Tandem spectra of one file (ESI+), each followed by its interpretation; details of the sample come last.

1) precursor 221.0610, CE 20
41.038|23.3%[C3H5+ (loss of C4H5N4NaO3)] 44.048|53.0%[C2H6N+ (loss of C5H4N3NaO3)] 45.033|20.5%[C2H5O+ (loss of C5H5N4NaO2)] 70.035|22.4% 70.064|86.8%[C4H8N+ (loss of C3H2N3NaO3)] 71.049|32.9%[C4H7O+ (loss of C3H3N4NaO2)] 71.060|100.0%[C3H7N2+ (loss of C4H3N2NaO3)] 71.068|32.0% 72.050|23.3% 79.019|31.1%[C5H3O+ (loss of C2H7N4NaO2)] 113.069|24.7% 114.036|23.3% 119.033|18.3% 148.061|18.7% 158.126|17.8% 162.077|20.5% 175.085|42.0% 202.117|43.8%
Call: Best ion formula, uncertain: C7H10N4NaO3+. This ion alone may not settle the call. (p = 0.71). Eluted at 3.0 min.

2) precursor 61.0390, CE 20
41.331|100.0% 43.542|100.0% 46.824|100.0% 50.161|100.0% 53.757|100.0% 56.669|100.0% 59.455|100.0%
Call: Best ion formula, uncertain: CH5N2O+. This scan alone may not settle the call. Eluted at 3.1 min.

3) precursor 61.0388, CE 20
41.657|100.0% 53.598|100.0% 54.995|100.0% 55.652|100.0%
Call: Composition CH5N2O+; not identified further. This scan alone may not settle the call. Much of the strong signal is not assigned to this ion. Eluted at 3.1 min.

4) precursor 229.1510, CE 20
44.049|0.8% 45.032|1.0% 45.057|0.6% 55.018|0.8% 58.064|13.7%[C3H8N+ (loss of C8H13NO3)] 59.071|2.0% 60.080|17.3%[C3H10N+ protonated trimethylamine] 61.084|0.7% 61.090|0.6% 70.064|22.8%[C4H8N+ pyrrolinium (proline/pyrrolidine immonium)] 96.079|1.7% 114.052|1.3% 124.074|4.7%[C7H10NO+ (loss of C4H11NO2)] 132.097|0.8% 142.084|44.7%[C7H12NO2+ (loss of C4H9NO)] 143.085|2.3% 170.080|0.8% 229.151|100.0%[precursor]
Call: [M]+ of C11H21N2O3, probably Tmap, CC(C(=O)N1CCCC1C(=O)[O-])[N+](C)(C)C. Class: Carboxylic acids and derivatives. (p = 0.70). Eluted at 3.0 min.
Chance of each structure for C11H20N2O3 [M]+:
- Tmap, CC(C(=O)N1CCCC1C(=O)[O-])[N+](C)(C)C: 0.70
- other: 0.30

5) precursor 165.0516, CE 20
41.038|15.6%[C3H5+ (loss of C6H4O3)] 45.033|16.6%[C2H5O+ (loss of C7H4O2)] 51.022|38.6%[C4H3+ (loss of C5H6O3)] 52.063|2.3% 53.003|15.1%[C3HO+ (loss of C6H8O2)] 53.009|15.1% 53.037|100.0%[C4H5+ (loss of C5H4O3)] 55.016|6.1%[C3H3O+ (loss of C6H6O2)] 65.038|30.7%[C5H5+ (loss of C4H4O3)] 68.036|9.0% 72.055|2.3% 77.036|17.1%[C6H5+ (loss of C3H4O3)] 95.048|15.6%[C6H7O+ (loss of C3H2O2)] 107.946|2.3% 121.076|2.3% 123.043|20.2%[C7H7O2+ (loss of C2H2O)] 124.059|10.0% 154.055|14.6%
Call: Composition C9H9O3+; not identified further. This scan alone may not settle the call. (p = 0.91). Eluted at 3.0 min.

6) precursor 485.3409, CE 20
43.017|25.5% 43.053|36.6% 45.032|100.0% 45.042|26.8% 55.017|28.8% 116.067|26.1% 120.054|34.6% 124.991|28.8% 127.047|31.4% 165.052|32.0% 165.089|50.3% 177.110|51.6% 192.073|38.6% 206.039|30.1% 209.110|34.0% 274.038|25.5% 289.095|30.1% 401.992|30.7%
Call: Small ions: 55.017 C3H3O+, 45.032 C2H5O+, 43.053 C3H7+, 43.017 C2H3O+. Eluted at 3.0 min.

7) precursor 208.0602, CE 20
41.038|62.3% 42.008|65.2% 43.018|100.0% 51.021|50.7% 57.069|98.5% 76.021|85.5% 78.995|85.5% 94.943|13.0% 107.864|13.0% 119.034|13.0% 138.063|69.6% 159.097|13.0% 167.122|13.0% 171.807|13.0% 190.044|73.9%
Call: Tentative formulas, best first: C7H14NO4S+, score 0.12. Small ions: 43.018 C2H3O+, 41.038 C3H5+. Eluted at 3.0 min.

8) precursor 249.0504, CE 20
42.034|31.9%[C2H4N+] 44.049|17.5%[C2H6N+] 51.022|17.0%[C4H3+ (loss of C4H10N2O5S)] 54.034|12.9%[C3H4N+ (loss of C5H9NO5S)] 56.048|12.3%[C3H6N+ (loss of C5H7NO5S)] 57.986|14.0% 58.994|100.0%[C2H3S+ (loss of C6H10N2O5)] 60.080|12.1%[C3H10N+ (loss of C5H3NO5S)] 70.031|12.5% 85.018|11.4% 86.988|12.5%[C3H3OS+ (loss of C5H10N2O4)] 112.020|22.0%[C5H6NS+ (loss of C3H7NO5)] 113.021|10.1% 140.014|32.1% 158.025|10.6%[C6H8NO2S+ (loss of C2H5NO3)] 186.019|17.9%[C7H8NO3S+ (loss of CH5NO2)] 203.044|34.7% 204.032|19.0%[C7H10NO4S+ (loss of CH3NO)]
Call: Best ion formula, uncertain: C8H13N2O5S+. This scan alone may not settle the call. (p = 0.68). Eluted at 2.9 min.

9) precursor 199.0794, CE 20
42.032|12.2%[C2H4N+ (loss of C5H7N3O3)] 43.017|7.6%[C2H3O+ (loss of C5H8N4O2)] 43.028|49.7% 44.048|12.4%[C2H6N+ (loss of C5H5N3O3)] 50.014|13.2% 53.013|9.7%[C2HN2+ (loss of C5H10N2O3)] 55.041|8.6% 55.934|6.8% 56.037|7.2% 57.043|6.7%[C2H5N2+ (loss of C5H6N2O3)] 58.051|11.0% 70.065|7.0%[C4H8N+ (loss of C3H3N3O3)] 110.032|9.2%[C4H4N3O+ (loss of C3H7NO2)] 136.092|10.6% 156.061|100.0% 171.085|30.8%[C6H11N4O2+ (loss of CO)] 172.091|10.1% 172.107|7.4%
Call: Ion C7H11N4O3+, likely [M+H]+ of C7H10N4O3; structure open. (p = 0.90). Eluted at 3.0 min.
Chance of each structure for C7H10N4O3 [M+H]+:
- N-(2-amino-4,6-dimethoxypyrimidin-5-yl)formamide, COc1nc(N)nc(OC)c1NC=O: 0.10
- 6-Amino-5-(N-methylformylamino)-1-methyluracil, CN(C=O)c1c(N)n(C)c(=O)[nH]c1=O: 0.03
- other: 0.87

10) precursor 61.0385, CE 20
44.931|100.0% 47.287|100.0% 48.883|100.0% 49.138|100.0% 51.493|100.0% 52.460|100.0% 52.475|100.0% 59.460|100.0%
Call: Best ion formula, uncertain: CH5N2O+. This scan alone may not settle the call. Much of the strong signal is not assigned to this ion. Eluted at 3.1 min.

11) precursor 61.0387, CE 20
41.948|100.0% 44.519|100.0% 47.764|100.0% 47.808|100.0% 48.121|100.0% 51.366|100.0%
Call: Best ion formula, uncertain: CH5N2O+. This scan alone may not settle the call. Much of the strong signal is not assigned to this ion. Eluted at 2.9 min.

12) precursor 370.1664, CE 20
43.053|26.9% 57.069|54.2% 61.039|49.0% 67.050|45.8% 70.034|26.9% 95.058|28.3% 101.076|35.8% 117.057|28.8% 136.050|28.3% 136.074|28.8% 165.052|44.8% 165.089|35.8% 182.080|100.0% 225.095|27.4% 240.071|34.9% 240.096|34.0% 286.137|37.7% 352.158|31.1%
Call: Mass differences fit H2O to 352.158. Small ions: 57.069 C4H9+, 43.053 C3H7+. Eluted at 2.9 min.

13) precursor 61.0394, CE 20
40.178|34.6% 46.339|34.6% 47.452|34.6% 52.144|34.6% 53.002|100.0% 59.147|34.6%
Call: Best ion formula, uncertain: CH5N2O+. This scan alone may not settle the call. Much of the strong signal is not assigned to this ion. Eluted at 3.0 min.

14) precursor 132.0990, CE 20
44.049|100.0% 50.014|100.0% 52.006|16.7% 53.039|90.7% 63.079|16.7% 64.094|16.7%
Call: No confident match or formula. Eluted at 3.1 min.

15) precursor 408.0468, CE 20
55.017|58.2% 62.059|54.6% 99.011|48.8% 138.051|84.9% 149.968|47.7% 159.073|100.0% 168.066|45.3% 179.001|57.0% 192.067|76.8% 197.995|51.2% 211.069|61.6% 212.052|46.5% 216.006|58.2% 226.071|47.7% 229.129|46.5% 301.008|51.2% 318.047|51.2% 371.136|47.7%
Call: Small ions: 62.059 C2H8NO+, 55.017 C3H3O+. Eluted at 2.9 min.

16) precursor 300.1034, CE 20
44.049|9.5%[C2H6N+] 45.032|16.9%[C2H5O+] 45.051|10.1% 61.027|7.2%[C2H5O2+] 70.065|9.4%[C4H8N+] 80.048|9.2%[C5H6N+] 109.050|21.8%[C3H9O4+ (loss of C10H9NO3)] 110.056|9.4% 124.073|100.0%[C7H10NO+ (loss of C6H8O6)] 125.072|9.7% 133.026|7.0% 170.039|21.3% 173.081|7.5%[C8H13O4+ (loss of C5H5NO3)] 209.933|5.3% 220.090|6.2% 237.028|9.2% 258.058|9.0%[C10H12NO7+ (loss of C3H6)] 265.980|9.4%
Call: Best ion formula, uncertain: C13H18NO7+. This scan alone may not settle the call. (p = 0.72). Eluted at 2.9 min.

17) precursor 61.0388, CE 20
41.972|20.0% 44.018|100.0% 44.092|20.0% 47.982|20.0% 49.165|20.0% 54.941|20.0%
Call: Best ion formula, uncertain: CH5N2O+. Much of the strong signal is not assigned to this ion. Eluted at 3.0 min.

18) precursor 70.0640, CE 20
41.038|82.6%[C3H5+ (loss of CH3N)] 53.341|19.6% 63.361|19.6% 70.064|100.0%[precursor]
Call: Composition C4H8N+; not identified further. This scan alone may not settle the call. (p = 0.91). Eluted at 3.0 min.
Chance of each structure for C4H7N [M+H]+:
- 2-methylcyclopropan-1-imine, CC1CC1=N: 0.12
- 2-methylideneazetidine, C=C1CCN1: 0.03
- 1-Pyrroline, C1=NCCC1: 0.03
- other: 0.82

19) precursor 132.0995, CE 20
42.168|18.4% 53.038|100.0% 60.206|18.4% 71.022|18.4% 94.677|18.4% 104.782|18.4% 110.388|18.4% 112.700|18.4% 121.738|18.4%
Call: Composition C6H14NO2+; not identified further. This scan alone may not settle the call. Much of the strong signal is not assigned to this ion. Eluted at 2.9 min.

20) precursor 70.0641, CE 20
42.033|18.9%[C2H4N+ (loss of C2H4)] 43.043|19.6% 43.062|17.5% 44.049|28.0%[C2H6N+ (loss of C2H2)] 55.156|6.2% 63.159|3.3% 70.064|100.0%[precursor]
Call: Composition C4H8N+; not identified further. This scan alone may not settle the call. (p = 0.91). Eluted at 3.0 min.

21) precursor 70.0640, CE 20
47.333|18.0% 48.681|18.0% 53.039|74.0%[C4H5+ (loss of NH3)] 57.328|18.0% 70.064|100.0%[precursor]
Call: Best ion formula, uncertain: C4H8N+. May be an in-source fragment. (p = 0.88). Eluted at 3.0 min.

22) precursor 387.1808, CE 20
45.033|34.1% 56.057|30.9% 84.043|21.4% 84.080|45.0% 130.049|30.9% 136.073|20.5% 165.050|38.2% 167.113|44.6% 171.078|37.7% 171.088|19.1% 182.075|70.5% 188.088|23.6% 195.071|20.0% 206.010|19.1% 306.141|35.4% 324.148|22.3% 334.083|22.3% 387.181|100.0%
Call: Small ions: 84.080 C5H10N+, 45.033 C2H5O+. Eluted at 3.1 min.

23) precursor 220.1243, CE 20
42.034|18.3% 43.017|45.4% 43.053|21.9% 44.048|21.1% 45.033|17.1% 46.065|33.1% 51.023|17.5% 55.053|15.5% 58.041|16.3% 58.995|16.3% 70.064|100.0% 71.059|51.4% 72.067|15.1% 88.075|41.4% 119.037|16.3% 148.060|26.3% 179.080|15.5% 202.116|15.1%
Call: Small ions: 46.065 C2H8N+. The spectrum may be mixed. Eluted at 3.0 min.

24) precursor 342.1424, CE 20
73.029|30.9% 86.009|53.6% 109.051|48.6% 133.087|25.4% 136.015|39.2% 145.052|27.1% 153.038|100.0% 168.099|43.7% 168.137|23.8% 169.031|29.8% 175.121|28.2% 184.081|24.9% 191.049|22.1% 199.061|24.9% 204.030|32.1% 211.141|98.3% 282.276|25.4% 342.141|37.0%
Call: Small ions: 73.029 C3H5O2+. Eluted at 3.0 min.

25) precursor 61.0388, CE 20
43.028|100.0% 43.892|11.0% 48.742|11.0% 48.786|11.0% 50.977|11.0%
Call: Tentatively Urea, NC(N)=O (CH4N2O, [M+H]+). This scan alone may not settle the call. (p = 0.63). Eluted at 3.0 min.
Chance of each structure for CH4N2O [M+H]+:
- Urea, NC(N)=O: 0.63
- other: 0.37

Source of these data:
Species: Homo sapiens
MS platform: Bruker TIMS tof MS
Study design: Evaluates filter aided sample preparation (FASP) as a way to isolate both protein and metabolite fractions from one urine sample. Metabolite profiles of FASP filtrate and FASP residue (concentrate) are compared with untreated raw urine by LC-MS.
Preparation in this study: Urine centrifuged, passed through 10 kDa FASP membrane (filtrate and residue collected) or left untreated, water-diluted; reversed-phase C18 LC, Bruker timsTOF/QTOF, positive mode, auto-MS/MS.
Sample: extract: untreated raw urine; material: urine; sample source: Urine; factor: Metabolite peak Area
Title: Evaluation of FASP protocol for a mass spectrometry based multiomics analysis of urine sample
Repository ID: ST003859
